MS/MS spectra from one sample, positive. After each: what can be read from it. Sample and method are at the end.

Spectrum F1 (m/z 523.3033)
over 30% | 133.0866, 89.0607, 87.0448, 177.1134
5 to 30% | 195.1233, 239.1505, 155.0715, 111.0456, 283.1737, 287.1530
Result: Ion formula probably C30H44NaO6+. A better scan would help confirm this. Confidence 0.76. RT 288 s.
Assigned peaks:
87.0448: C4H7O2+
111.0456: C6H7O2+
155.0715: C8H11O3+
195.1233: C8H19O5+
239.1505: C10H23O6+

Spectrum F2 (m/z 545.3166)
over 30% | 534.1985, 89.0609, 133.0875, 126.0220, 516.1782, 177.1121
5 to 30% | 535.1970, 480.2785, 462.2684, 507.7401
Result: Small ions: 133.0875 C6H13O3+, 89.0609 C4H9O2+. Formula: undetermined. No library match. RT 286 s.

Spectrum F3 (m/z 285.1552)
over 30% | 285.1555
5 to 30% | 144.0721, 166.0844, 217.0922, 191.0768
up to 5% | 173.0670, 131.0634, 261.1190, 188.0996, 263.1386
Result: Formula: undetermined. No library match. RT 256 s.

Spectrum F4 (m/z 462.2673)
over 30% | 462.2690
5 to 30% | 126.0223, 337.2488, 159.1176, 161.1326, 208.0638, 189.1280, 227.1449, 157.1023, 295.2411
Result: Ion formula probably C26H40NO4S+. Confidence 0.64. RT 281 s.
Assigned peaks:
126.0223: C2H8NO3S+
157.1023: C12H13+
159.1176: C12H15+
189.1280: C13H17O+
227.1449: C16H19O+
462.2690: precursor

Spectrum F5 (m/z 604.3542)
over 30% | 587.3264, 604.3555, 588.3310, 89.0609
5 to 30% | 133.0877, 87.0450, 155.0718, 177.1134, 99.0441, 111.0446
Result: Ion C26H54NO14+, likely [M+NH4]+ of C26H50O14; structure open. RT 253 s.

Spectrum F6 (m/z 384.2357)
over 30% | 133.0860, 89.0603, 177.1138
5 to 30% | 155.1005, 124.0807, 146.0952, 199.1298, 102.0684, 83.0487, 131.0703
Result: Small ions: 89.0603 C4H9O2+. Formula: undetermined. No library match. RT 286 s.

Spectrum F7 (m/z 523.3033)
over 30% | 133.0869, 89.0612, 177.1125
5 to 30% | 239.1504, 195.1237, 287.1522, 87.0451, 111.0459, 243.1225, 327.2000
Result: Ion formula probably C30H44NaO6+. A better scan would help confirm this. Confidence 0.79. RT 285 s.
Assigned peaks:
87.0451: C4H7O2+
195.1237: C8H19O5+
239.1504: C10H23O6+
243.1225: C10H20NaO5+
287.1522: C14H23O6+

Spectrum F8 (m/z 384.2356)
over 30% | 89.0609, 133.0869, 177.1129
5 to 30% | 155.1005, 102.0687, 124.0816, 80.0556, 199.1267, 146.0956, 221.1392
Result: Small ions: 133.0869 C6H13O3+, 89.0609 C4H9O2+. Formula: undetermined. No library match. RT 283 s.

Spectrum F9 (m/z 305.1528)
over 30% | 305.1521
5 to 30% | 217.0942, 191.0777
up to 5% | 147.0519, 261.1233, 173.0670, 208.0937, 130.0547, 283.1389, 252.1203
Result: Formula: undetermined. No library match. RT 254 s.

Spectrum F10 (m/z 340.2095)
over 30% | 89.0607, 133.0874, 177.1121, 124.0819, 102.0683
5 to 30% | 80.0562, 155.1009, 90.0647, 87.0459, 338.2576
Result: Small ions: 133.0874 C6H13O3+, 89.0607 C4H9O2+. Formula: undetermined. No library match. RT 275 s.

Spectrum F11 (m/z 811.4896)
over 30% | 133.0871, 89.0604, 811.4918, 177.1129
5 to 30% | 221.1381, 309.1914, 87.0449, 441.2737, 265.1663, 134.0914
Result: Ion C36H75O19+, likely [M+H]+ of C36H74O19; structure open. Confidence 0.77. RT 289 s.
Ranked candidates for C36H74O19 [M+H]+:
OCCOCCOCCOCCOCCOCCOCCOCCOCCOCCOCCOCCOCCOCCOCCOCCOCCOCCO: 15%
something else: 85%
Assigned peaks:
87.0449: C4H7O2+
89.0604: C4H9O2+
133.0871: C6H13O3+
177.1129: C8H17O4+
265.1663: C12H25O6+
309.1914: C14H29O7+
441.2737: C20H41O10+
811.4918: precursor

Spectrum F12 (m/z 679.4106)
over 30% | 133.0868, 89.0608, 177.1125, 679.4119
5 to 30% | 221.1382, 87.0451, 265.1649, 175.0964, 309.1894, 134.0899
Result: [M+H]+ of C30H62O16; best candidate, uncertain: HO-PEG15-OH, OCCOCCOCCOCCOCCOCCOCCOCCOCCOCCOCCOCCOCCOCCOCCO. Likely class: Organooxygen compounds. Confidence 0.69. RT 274 s.
Ranked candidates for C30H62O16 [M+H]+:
HO-PEG15-OH, OCCOCCOCCOCCOCCOCCOCCOCCOCCOCCOCCOCCOCCOCCOCCO: 69%
something else: 31%
Assigned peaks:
87.0451: C4H7O2+
89.0608: C4H9O2+
133.0868: C6H13O3+
177.1125: C8H17O4+
679.4119: precursor

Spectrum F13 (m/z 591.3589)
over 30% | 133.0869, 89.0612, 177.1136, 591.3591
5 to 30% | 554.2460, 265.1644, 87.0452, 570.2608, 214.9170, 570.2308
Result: Likely HO-PEG13-OH, OCCOCCOCCOCCOCCOCCOCCOCCOCCOCCOCCOCCOCCO (C26H54O14, [M+H]+). Confidence 0.85. RT 264 s.
Ranked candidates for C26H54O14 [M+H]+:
HO-PEG13-OH, OCCOCCOCCOCCOCCOCCOCCOCCOCCOCCOCCOCCOCCO: 85%
something else: 15%
Assigned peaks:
87.0452: C4H7O2+
89.0612: C4H9O2+ from *CCOCCO
133.0869: C6H13O3+ from *CCOCCOCCO
177.1136: C8H17O4+ from *CCOCCOCCOCCO
591.3591: precursor

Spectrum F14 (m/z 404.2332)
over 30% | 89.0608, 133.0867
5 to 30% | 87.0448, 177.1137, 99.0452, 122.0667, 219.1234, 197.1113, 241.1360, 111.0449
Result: Small ions: 111.0449 C6H7O2+, 99.0452 C5H7O2+, 89.0608 C4H9O2+, 87.0448 C4H7O2+. Formula: undetermined. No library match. RT 282 s.

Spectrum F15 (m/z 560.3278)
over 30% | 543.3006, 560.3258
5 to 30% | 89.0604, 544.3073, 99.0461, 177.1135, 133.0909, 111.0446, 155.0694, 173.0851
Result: Ion formula C24H50NO13+; adduct and structure open. A better scan would help confirm this. RT 248 s.

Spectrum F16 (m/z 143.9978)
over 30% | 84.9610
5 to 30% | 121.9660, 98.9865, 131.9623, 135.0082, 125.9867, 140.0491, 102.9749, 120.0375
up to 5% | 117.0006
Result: Reads as inorganic or metal-containing ion. Confidence 0.80. RT 261 s.

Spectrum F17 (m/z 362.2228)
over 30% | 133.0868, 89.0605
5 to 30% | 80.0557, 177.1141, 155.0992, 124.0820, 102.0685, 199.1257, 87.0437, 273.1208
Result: Small ions: 133.0868 C6H13O3+, 89.0605 C4H9O2+. Formula: undetermined. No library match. RT 280 s.

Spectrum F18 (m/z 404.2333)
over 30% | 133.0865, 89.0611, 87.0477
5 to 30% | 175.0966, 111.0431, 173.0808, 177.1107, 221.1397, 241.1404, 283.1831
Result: Small ions: 89.0611 C4H9O2+. Formula: undetermined. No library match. RT 283 s.

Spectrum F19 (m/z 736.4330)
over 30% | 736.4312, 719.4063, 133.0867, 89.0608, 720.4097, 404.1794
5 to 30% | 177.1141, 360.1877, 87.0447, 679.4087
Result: Small ions: 89.0608 C4H9O2+, 87.0447 C4H7O2+. Formula: undetermined. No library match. RT 272 s.

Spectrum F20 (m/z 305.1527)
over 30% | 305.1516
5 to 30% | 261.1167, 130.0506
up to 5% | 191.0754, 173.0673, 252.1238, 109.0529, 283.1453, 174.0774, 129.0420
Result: Small ions: 130.0506 C5H8NO3+. Formula: undetermined. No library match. RT 255 s.

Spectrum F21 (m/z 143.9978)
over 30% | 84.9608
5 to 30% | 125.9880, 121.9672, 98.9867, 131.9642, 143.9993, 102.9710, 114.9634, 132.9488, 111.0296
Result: Reads as inorganic or metal-containing ion. Confidence 0.65. RT 264 s.

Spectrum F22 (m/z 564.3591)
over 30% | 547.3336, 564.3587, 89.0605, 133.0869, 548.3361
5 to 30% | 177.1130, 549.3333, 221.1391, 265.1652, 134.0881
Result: Small ions: 133.0869 C6H13O3+, 89.0605 C4H9O2+. Formula: undetermined. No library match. RT 257 s.

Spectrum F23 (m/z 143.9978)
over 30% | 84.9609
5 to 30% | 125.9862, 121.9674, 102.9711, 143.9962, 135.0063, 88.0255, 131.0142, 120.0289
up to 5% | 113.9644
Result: Reads as inorganic or metal-containing ion. Confidence 0.80. RT 265 s.

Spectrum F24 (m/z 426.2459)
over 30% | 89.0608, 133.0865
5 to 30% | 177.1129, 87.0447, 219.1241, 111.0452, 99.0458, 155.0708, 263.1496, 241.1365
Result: Small ions: 111.0452 C6H7O2+, 89.0608 C4H9O2+, 87.0447 C4H7O2+. Formula: undetermined. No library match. RT 285 s.

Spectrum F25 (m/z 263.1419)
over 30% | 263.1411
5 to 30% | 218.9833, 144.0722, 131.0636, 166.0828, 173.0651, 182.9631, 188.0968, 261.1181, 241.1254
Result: Formula: undetermined. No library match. RT 250 s.

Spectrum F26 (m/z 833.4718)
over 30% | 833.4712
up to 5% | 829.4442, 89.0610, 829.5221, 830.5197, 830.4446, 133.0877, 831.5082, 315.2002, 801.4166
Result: Small ions: 133.0877 C6H13O3+, 89.0610 C4H9O2+. Formula: undetermined. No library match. RT 288 s.

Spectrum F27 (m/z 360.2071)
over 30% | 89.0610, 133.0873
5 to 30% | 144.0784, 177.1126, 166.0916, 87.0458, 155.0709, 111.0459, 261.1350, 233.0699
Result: Small ions: 133.0873 C6H13O3+, 89.0610 C4H9O2+. Formula: undetermined. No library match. RT 272 s.

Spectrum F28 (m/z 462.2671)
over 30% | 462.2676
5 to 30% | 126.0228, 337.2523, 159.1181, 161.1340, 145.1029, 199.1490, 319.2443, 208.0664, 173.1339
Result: Ion formula C26H40NO4S+; adduct and structure open. A better scan would help confirm this. Confidence 0.92. RT 283 s.
Assigned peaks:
126.0228: C2H8NO3S+
145.1029: C11H13+
159.1181: C12H15+
161.1340: C12H17+
173.1339: C13H17+
199.1490: C15H19+
319.2443: C24H31+ loss of C2H9NO4S
462.2676: precursor

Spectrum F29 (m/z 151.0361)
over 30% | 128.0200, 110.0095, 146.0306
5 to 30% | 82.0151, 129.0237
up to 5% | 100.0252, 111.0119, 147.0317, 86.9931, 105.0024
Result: Likely magnesium adduct ion: MgC5H7N2O2+. Confidence 0.56. RT 254 s.

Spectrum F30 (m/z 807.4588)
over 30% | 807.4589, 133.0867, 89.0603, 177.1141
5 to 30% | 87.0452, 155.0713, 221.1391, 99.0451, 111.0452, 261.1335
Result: Small ions: 111.0452 C6H7O2+, 99.0451 C5H7O2+, 89.0603 C4H9O2+, 87.0452 C4H7O2+. Formula: undetermined. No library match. RT 281 s.

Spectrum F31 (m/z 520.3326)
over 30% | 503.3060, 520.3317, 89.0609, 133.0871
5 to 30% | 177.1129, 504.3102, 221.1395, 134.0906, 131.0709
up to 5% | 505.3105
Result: Small ions: 133.0871 C6H13O3+, 89.0609 C4H9O2+. Formula: undetermined. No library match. RT 249 s.

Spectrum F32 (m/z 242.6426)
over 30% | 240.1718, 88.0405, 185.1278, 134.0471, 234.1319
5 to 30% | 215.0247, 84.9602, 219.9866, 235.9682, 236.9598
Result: Formula: undetermined. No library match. RT 259 s.

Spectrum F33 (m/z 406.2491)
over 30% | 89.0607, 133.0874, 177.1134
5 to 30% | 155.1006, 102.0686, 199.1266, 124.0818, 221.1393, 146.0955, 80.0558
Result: Small ions: 133.0874 C6H13O3+, 89.0607 C4H9O2+. Formula: undetermined. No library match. RT 289 s.

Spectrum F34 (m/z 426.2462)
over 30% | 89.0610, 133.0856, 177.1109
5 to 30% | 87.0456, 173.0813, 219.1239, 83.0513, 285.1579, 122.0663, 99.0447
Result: Small ions: 99.0447 C5H7O2+, 89.0610 C4H9O2+. Formula: undetermined. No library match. RT 288 s.

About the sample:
Organism: Mus musculus
Mass spectrometer: maXis 4G
Preparation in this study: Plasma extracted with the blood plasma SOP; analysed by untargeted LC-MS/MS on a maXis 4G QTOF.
Group: germ-free mouse
Dataset: Nobel twin study blood plasma
Keywords: blood, serum, twins, NAFLD, Cirrhosis
Accession: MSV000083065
